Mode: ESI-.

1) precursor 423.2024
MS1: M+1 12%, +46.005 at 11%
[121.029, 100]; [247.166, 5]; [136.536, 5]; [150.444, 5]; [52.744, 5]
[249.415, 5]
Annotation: Ion formula probably C22H31O8-. This scan alone may not settle the call. (p = 0.89). Retention time: 177 s. Collision energy 30.
Fragment ions: 121.029: C7H5O2-

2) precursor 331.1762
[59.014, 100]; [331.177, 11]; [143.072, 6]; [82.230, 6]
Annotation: Ion formula C16H27O7-; adduct and structure open. This scan alone may not settle the call. (p = 0.96) The spectrum may be mixed. Retention time: 177 s. Collision energy 30.
Fragment ions: 59.014: C2H3O2-; 143.072: C7H11O3-; 331.177: C16H27O7- (precursor)

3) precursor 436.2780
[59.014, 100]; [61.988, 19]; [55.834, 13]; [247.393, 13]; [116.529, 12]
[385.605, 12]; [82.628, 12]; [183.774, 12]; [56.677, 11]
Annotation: Ion formula probably C25H39O6-. The selected precursor is its M+1 isotope peak. Retention time: 177 s. Collision energy 30.

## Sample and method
Acquired on: Thermo Orbitrap ID-X Tribrid
Sample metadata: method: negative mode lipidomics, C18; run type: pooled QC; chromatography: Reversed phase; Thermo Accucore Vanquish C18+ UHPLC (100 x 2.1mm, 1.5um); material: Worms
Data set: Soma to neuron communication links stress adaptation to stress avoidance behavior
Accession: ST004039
